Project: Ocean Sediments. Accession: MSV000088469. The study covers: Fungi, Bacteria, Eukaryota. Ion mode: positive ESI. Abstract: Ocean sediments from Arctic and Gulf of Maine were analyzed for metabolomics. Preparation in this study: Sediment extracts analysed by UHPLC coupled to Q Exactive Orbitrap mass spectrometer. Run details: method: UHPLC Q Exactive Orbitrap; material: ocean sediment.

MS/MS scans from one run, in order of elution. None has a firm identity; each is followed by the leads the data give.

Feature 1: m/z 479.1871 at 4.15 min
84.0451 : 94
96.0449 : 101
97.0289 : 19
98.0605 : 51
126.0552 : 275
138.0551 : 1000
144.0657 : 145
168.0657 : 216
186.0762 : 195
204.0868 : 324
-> Likely (NAG)(NAM)-None, CC(=O)NC1C(OC2C(CO)OC(O)C(NC(C)=O)C2OC(C)C(=O)O)OC(CO)C(O)C1O or a close isomer (C19H32N2O13, [M+H-H2O]+).
Structure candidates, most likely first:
- 0.40 (NAG)(NAM)-None, CC(=O)NC1C(OC2C(CO)OC(O)C(NC(C)=O)C2OC(C)C(=O)O)OC(CO)C(O)C1O as [M+H-H2O]+
- 0.07 (NAG)(anNAM)-None, CC(=O)NC1C(OC2C3COC(O3)C(NC(C)=O)C2OC(C)C(=O)O)OC(CO)C(O)C1O as [M+H]+
- 0.07 beta-MurNAc-(1->4)-GlcpNAc, CC(=O)NC1C(O)OC(CO)C(OC2OC(CO)C(O)C(OC(C)C(=O)O)C2NC(C)=O)C1O as [M+H-H2O]+
- 0.03 CC(=O)NC1C(OC(=O)C(C)OC2C(O)C(CO)OC(O)C2NC(C)=O)OC(CO)C(O)C1O as [M+H-H2O]+
- 0.43 something else
Fragment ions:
- 204.0868 = C8H14NO5+
- 186.0762 = C8H12NO4+
- 168.0657 = C8H10NO3+
- 144.0657 = C6H10NO3+
- 138.0551 = C7H8NO2+
- 126.0552 = C6H8NO2+
- 98.0605 = C5H8NO+
- 96.0449 = C5H6NO+
- 84.0451 = C4H6NO+

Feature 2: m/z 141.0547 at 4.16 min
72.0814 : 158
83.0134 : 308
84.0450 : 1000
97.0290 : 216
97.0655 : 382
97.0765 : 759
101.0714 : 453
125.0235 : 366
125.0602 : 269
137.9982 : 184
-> The ion is C7H9O3+. This ion alone may not settle the call. Much of the strong signal is not assigned to this ion.

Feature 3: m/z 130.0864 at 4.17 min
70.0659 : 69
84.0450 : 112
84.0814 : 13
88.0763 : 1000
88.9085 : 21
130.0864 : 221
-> Ion C6H12NO2+, likely [M+H]+ of C6H11NO2; structure open.
Fragment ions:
- 130.0864 = C6H12NO2+ (precursor)
- 88.0763 = C4H10NO+ (C2H2O lost)
- 84.0450 = C4H6NO+ (C2H6O lost)
- 70.0659 = C4H8N+ (C2H4O2 lost)

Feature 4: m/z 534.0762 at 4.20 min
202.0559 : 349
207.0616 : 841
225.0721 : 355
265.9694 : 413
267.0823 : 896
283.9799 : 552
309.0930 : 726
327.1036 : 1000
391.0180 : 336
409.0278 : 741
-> No annotation.

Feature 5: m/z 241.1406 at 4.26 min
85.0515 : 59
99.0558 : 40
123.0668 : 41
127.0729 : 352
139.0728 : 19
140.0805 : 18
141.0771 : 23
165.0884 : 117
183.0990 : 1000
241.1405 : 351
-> Unassigned.

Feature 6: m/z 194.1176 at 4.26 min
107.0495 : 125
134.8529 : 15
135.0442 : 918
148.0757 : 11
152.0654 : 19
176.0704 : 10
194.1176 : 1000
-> Tentatively (4-carboxyphenyl)methyl-trimethylazanium, C[N+](C)(C)Cc1ccc(C(=O)O)cc1 or a related isomer (C11H16NO2, [M]+).
Structure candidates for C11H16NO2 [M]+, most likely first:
- 0.34 (4-carboxyphenyl)methyl-trimethylazanium, C[N+](C)(C)Cc1ccc(C(=O)O)cc1
- 0.06 (3-carboxyphenyl)methyl-trimethylazanium, C[N+](C)(C)Cc1cccc(C(=O)O)c1
- 0.60 something else
Fragment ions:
- 194.1176 = C11H16NO2+ (precursor)
- 135.0442 = C8H7O2+ (C3H9N lost)
- 107.0495 = C7H7O+ (C4H9NO lost)

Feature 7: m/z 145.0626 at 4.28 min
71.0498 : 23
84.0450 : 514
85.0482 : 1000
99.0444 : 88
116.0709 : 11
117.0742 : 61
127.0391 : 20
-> Small ions: 99.0444 C5H7O2+, 84.0450 C4H6NO+. Possible markers: 84.0450 (glutamate or glutamine fragment).

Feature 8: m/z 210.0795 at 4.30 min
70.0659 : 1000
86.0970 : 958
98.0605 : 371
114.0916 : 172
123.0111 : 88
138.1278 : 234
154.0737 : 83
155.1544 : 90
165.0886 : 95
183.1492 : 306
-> Tentative composition C7H16NO4S+.
Structure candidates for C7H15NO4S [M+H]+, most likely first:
- 0.18 3[N-Morpholino]propane sulfonic acid, O=S(=O)(O)CCCN1CCOCC1
- 0.82 something else
Fragment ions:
- 123.0111 = C3H7O3S+ (C4H9NO lost)
- 114.0916 = C6H12NO+ (CH4O3S lost)
- 98.0605 = C5H8NO+ (C2H8O3S lost)
- 86.0970 = C5H12N+ (C2H4O4S lost)
- 70.0659 = C4H8N+ (C3H8O4S lost)

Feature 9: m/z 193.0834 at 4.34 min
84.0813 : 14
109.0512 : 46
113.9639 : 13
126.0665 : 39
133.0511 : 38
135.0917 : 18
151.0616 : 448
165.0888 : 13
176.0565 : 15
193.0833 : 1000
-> Tentative composition C7H9N6O+.
Fragment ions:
- 193.0833 = C7H9N6O+ (precursor)
- 151.0616 = C6H7N4O+ (CH2N2 lost)
- 133.0511 = C6H5N4+ (CH4N2O lost)
- 126.0665 = C5H8N3O+ (C2HN3 lost)
- 109.0512 = C4H5N4+ (C3H4N2O lost)

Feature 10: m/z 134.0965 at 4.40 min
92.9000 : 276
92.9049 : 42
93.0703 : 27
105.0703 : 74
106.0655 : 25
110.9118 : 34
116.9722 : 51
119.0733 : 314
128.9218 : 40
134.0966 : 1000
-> [M+H-H2O]+ of C9H13NO, probably Halostachine, CNCC(O)c1ccccc1.

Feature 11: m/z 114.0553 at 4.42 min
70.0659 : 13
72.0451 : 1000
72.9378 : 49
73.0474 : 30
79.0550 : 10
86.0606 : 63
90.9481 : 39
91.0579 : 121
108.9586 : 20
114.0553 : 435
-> Ion C5H8NO2+, likely [M+H]+ of C5H7NO2; structure open.
Fragment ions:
- 114.0553 = C5H8NO2+ (precursor)
- 86.0606 = C4H8NO+ (CO lost)
- 72.0451 = C3H6NO+ (C2H2O lost)

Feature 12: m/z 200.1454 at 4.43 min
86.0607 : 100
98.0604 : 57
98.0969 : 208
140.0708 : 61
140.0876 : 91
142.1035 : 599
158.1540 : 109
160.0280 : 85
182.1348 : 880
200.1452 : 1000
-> Losses from the precursor: H2O to 182.1348. Small ions: 98.0969 C6H12N+.

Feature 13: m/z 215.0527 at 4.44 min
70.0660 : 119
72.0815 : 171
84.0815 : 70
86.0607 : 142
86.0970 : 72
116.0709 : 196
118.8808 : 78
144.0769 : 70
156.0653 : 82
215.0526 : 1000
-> Small ions: 144.0769 C5H10N3O2+.

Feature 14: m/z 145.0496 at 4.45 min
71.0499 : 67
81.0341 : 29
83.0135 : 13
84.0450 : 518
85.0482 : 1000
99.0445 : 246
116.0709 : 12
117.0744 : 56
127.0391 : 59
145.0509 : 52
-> The ion is C6H9O4+.

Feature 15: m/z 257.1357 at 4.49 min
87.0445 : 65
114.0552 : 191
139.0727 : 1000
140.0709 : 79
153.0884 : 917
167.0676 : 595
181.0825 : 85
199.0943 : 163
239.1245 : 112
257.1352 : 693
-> Small ions: 87.0445 C4H7O2+.
